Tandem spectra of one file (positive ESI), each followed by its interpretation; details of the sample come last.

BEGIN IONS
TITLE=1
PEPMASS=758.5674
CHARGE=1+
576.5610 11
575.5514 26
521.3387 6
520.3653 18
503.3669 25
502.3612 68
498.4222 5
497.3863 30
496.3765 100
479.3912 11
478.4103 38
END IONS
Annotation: Tentatively the lipid PC 34:2 (C42H80NO8P, [M+H]+). This scan alone may not settle the call. Eluted at 13.2 min.
Annotated peaks: 496.3765 = C25H55NO6P+; 502.3612 = C27H53NO5P+; 575.5514 = C35H76O3P+

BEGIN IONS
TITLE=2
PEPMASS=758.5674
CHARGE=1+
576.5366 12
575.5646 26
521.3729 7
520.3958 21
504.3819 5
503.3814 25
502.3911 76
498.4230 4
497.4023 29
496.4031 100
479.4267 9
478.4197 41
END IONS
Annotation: Tentatively the lipid PC 34:2 (C42H80NO8P, [M+H]+). This scan alone may not settle the call. Eluted at 13.3 min.
Annotated peaks: 576.5366 = C37H70NO3+

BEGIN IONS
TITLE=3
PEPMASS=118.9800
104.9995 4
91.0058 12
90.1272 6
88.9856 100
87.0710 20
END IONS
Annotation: Reads as inorganic or metal-containing ion. This scan alone may not settle the call. Eluted at 13.3 min.

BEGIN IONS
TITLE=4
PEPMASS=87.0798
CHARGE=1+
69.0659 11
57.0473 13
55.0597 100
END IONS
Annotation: The ion is C5H11O+. This scan alone may not settle the call. Some main peaks are unassigned, so the spectrum may be mixed. Eluted at 13.3 min.

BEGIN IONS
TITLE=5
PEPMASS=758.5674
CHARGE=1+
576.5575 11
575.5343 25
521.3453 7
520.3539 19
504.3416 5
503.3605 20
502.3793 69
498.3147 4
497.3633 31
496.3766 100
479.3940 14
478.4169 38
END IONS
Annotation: Tentatively the lipid PC 34:2 (C42H80NO8P, [M+H]+). This scan alone may not settle the call. Eluted at 13.3 min.
Annotated peaks: 496.3766 = C25H55NO6P+; 498.3147 = C23H49NO8P+; 504.3416 = C26H51NO6P+

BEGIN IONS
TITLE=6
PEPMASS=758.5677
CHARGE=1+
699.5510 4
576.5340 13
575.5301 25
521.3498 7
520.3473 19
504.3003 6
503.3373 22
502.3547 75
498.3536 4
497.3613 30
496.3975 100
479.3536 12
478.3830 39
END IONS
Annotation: Tentatively the lipid PC 34:2 (C42H80NO8P, [M+H]+). This scan alone may not settle the call. Eluted at 13.3 min.
Annotated peaks: 496.3975 = C29H54NO5+; 497.3613 = C25H54O7P+; 498.3536 = C24H53NO7P+; 502.3547 = C23H53NO8P+; 576.5340 = C37H70NO3+

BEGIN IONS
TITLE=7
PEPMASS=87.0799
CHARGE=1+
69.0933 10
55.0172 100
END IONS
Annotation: Tentative composition C5H11O+. This scan alone may not settle the call. Some main peaks are unassigned, so the spectrum may be mixed. Eluted at 13.3 min.

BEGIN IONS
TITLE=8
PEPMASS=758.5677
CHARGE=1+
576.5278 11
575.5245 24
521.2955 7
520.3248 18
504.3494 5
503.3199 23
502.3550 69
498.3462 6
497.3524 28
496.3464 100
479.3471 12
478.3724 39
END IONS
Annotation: Tentative composition C42H81NO8P+. This scan alone may not settle the call. Eluted at 13.3 min.

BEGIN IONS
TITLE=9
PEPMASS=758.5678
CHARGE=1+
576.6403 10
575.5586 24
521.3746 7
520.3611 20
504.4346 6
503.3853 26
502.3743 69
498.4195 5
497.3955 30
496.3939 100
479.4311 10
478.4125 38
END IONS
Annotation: The ion is C42H81NO8P+. This scan alone may not settle the call. Eluted at 13.3 min.

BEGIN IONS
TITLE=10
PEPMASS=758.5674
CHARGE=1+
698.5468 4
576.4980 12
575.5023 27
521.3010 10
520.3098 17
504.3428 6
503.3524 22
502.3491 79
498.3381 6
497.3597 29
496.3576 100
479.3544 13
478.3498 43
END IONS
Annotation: Tentatively the lipid PC 34:2 (C42H80NO8P, [M+H]+). This scan alone may not settle the call. Eluted at 13.3 min.
Annotated peaks: 496.3576 = C28H51NO4P+; 502.3491 = C23H53NO8P+; 504.3428 = C26H51NO6P+; 575.5023 = C37H67O4+; 576.4980 = C36H66NO4+; 698.5468 = C40H77NO6P+ (C2H4O2 lost)

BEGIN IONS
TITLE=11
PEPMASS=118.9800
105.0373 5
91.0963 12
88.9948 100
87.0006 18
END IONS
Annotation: Reads as inorganic or metal-containing ion. This scan alone may not settle the call. Eluted at 13.3 min.

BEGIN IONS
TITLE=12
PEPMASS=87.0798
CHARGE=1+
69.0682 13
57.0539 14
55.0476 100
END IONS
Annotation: Tentative composition C5H11O+. This scan alone may not settle the call. Some main peaks are unassigned, so the spectrum may be mixed. Eluted at 13.3 min.

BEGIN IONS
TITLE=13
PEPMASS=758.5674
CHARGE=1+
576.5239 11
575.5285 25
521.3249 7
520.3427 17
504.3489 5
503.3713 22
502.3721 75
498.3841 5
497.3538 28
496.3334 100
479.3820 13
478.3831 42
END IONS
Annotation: Tentative composition C42H81NO8P+. This scan alone may not settle the call. Eluted at 13.3 min.
Annotated peaks: 520.3427 = C26H51NO7P+; 521.3249 = C26H50O8P+

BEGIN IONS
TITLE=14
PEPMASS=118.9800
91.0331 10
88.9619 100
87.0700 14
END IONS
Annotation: Reads as inorganic or metal-containing ion. This scan alone may not settle the call. Eluted at 13.4 min.

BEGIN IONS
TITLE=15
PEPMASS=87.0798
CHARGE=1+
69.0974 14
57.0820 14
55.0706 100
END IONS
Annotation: Tentative composition C5H11O+. This scan alone may not settle the call. Some main peaks are unassigned, so the spectrum may be mixed. Eluted at 13.4 min.

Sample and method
Sample origin: Homo sapiens
Mass spectrometer: LTQ Orbitrap Velos (Thermo Scientific)
Preparation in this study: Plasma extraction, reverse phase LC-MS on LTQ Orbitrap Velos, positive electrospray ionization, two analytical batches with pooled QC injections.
Run details: material: maternal plasma
Title: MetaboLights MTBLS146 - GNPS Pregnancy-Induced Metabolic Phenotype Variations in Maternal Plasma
Keywords: Homo sapiens
MassIVE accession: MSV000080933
